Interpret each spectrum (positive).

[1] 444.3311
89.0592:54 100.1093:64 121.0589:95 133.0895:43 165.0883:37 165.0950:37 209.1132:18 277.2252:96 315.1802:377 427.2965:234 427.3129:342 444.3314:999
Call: Ion formula C24H46NO6+; adduct and structure open. Eluted at 1.2 min.

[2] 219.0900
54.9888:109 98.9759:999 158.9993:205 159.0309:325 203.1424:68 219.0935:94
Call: Reads as metal adduct ion. (p = 0.71). Eluted at 1.3 min.

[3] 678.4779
89.0597:9[C4H9O2+] 133.0855:23[C6H13O3+] 165.0918:7 177.1098:13 209.1170:6 221.1385:7 247.2064:21[C17H27O+] 291.2306:38[C19H31O2+] 309.2024:5 317.2476:7 335.2600:11[C21H35O3+] 535.3113:14[C26H47O11+] 559.1663:8 617.1830:30 618.1805:198 661.4506:174[C35H65O11+ (loss of NH3)] 678.4791:999[C35H68NO11+ (precursor)]
Call: Ion formula C35H68NO11+; adduct and structure open. (p = 0.96). Eluted at 1.3 min.

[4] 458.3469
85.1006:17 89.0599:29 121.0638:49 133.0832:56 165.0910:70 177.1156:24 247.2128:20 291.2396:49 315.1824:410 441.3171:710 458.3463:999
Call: Ion C25H48NO6+, likely [M+NH4]+ of C25H44O6; structure open. Eluted at 1.4 min.

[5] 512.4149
85.1048:12 88.1121:13 89.0591:34[C4H9O2+] 133.0844:60 177.1074:36 221.1447:15 327.2000:274[C14H31O8+] 327.2951:6 407.2646:14 495.2136:30 495.3726:25 495.3924:75[C26H55O8+ (loss of NH3)] 512.4130:999[C26H58NO8+ (precursor)]
Call: [M+NH4]+ of C26H54O8; a weak lead is Dodecylheptaglycol, CCCCCCCCCCCCOCCOCCOCCOCCOCCOCCOCCO or something close to it. This scan alone may not settle the call. (p = 0.52). Eluted at 1.5 min.
Ranked candidates for C26H54O8 [M+NH4]+: Dodecylheptaglycol, CCCCCCCCCCCCOCCOCCOCCOCCOCCOCCOCCO 52% | other 48%

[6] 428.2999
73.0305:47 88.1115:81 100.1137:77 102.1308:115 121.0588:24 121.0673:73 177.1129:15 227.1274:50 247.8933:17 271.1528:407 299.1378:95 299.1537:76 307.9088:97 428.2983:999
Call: Tentative composition C23H42NO6+. This scan alone may not settle the call. Eluted at 1.6 min.

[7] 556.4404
57.0701:7 89.0634:17 133.0869:46[C6H13O3+] 177.1105:45 213.2167:17 221.1423:7 257.2449:35 265.1630:16[C12H25O6+] 301.2726:46[C18H37O3+] 371.2303:176[C16H35O9+] 415.2682:7 415.2890:84 539.4163:226[C28H59O9+ (loss of NH3)] 556.4409:999[C28H62NO9+ (precursor)]
Call: [M+NH4]+ of C28H58O9; a weak lead is Octaethylene glycol monododecyl ether, CCCCCCCCCCCCOCCOCCOCCOCCOCCOCCOCCOCCO or something close to it. (p = 0.67). Eluted at 1.6 min.
Ranked candidates for C28H58O9 [M+NH4]+: Octaethylene glycol monododecyl ether, CCCCCCCCCCCCOCCOCCOCCOCCOCCOCCOCCOCCO 67% | other 33%

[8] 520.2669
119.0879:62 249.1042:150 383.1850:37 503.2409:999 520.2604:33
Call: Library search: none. Candidate ion formulas, none certain: C23H42N3O8S+ (100% of fragment height). Precursor loses NH3 to 503.2409. Eluted at 1.6 min.

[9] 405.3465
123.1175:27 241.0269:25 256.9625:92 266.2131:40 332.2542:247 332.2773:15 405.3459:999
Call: Ion formula C25H45N2O2+; adduct and structure open. This scan alone may not settle the call. Eluted at 1.7 min.

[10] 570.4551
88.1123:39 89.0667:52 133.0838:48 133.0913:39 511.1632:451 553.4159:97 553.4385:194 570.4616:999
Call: Tentative composition C29H64NO9+. This scan alone may not settle the call. Eluted at 1.7 min.

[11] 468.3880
89.0627:39 102.1296:19 133.0865:83 177.1136:50 185.1577:14 257.2383:17 257.2530:21 283.1757:247[C12H27O7+] 407.3328:21 451.3633:566[C24H51O7+ (loss of NH3)] 468.3886:999[C24H54NO7+ (precursor)]
Call: [M+NH4]+ of C24H50O7; a weak lead is Hexaethylene glycol monododecyl ether, CCCCCCCCCCCCOCCOCCOCCOCCOCCOCCO or something close to it. Class: Organooxygen compounds. (p = 0.51). Eluted at 1.7 min.
Ranked candidates for C24H50O7 [M+NH4]+: Hexaethylene glycol monododecyl ether, CCCCCCCCCCCCOCCOCCOCCOCCOCCOCCO 26% | CCCCCCCCCCC(C)OCCOCCOCCOCCOCCOCCO (in silico) 4% | CCCCCCCC(CCCC)OCCOCCOCCOCCOCCOCCO 3% | other 67%

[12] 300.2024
89.0596:119[C4H9O2+] 123.0798:28 133.0865:189[C6H13O3+] 186.9965:69 265.2189:41 282.2787:446 283.1736:999[C12H27O7+ (loss of NH3)]
Call: Tentatively Hexaethylene glycol, OCCOCCOCCOCCOCCOCCO (C12H26O7, [M+NH4]+). (p = 0.69). Eluted at 1.7 min.
Ranked candidates for C12H26O7 [M+NH4]+: Hexaethylene glycol, OCCOCCOCCOCCOCCOCCO 69% | other 31%

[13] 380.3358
71.0877:37 89.0629:67 102.1289:164 185.1538:30 195.1249:75 214.9645:32 251.0490:658 319.1962:157 320.1946:326 363.3114:999[C20H43O5+ (loss of NH3)]
Call: Likely 3,6,9,12-Tetraoxatetracosan-1-ol, CCCCCCCCCCCCOCCOCCOCCOCCO or a close isomer (C20H42O5, [M+NH4]+). (p = 0.78). Eluted at 1.8 min.
Ranked candidates for C20H42O5 [M+NH4]+: 3,6,9,12-Tetraoxatetracosan-1-ol, CCCCCCCCCCCCOCCOCCOCCOCCO 78% | 2-[2-[2-[2-(3-methylundecoxy)ethoxy]ethoxy]ethoxy]ethanol, CCCCCCCCC(C)CCOCCOCCOCCOCCO 3% | other 19%

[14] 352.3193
59.0663:14 67.0567:22 81.0711:38[C6H9+] 88.1134:21[C5H14N+] 95.0853:43[C7H11+] 109.1031:18 123.1143:18 153.1276:14 161.1290:23 179.1381:16 231.9292:15 274.9326:18 299.2685:23 307.2999:23[C21H39O+ (loss of CH3NO)] 311.1773:21 317.1531:16 317.2851:47[C22H37O+ (loss of H2O + NH3)] 335.1867:21 335.2947:443[C22H39O2+ (loss of NH3)] 337.1438:17 337.1586:31 352.3206:999[C22H42NO2+ (precursor)]
Call: Tentative composition C22H42NO2+. This scan alone may not settle the call. (p = 0.75). Eluted at 2.1 min.

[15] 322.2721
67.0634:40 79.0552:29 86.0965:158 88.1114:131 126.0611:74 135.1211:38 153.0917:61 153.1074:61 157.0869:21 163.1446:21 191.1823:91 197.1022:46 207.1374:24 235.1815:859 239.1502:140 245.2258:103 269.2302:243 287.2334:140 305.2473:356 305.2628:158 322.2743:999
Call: Tentative composition C18H37NNaO2+. This ion alone may not settle the call. Eluted at 2.3 min.

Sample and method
Organism: Homo sapiens
Method: QTOF positive mode
Material: subcutaneous adipose tissue
Treatment: before acute exercise
Data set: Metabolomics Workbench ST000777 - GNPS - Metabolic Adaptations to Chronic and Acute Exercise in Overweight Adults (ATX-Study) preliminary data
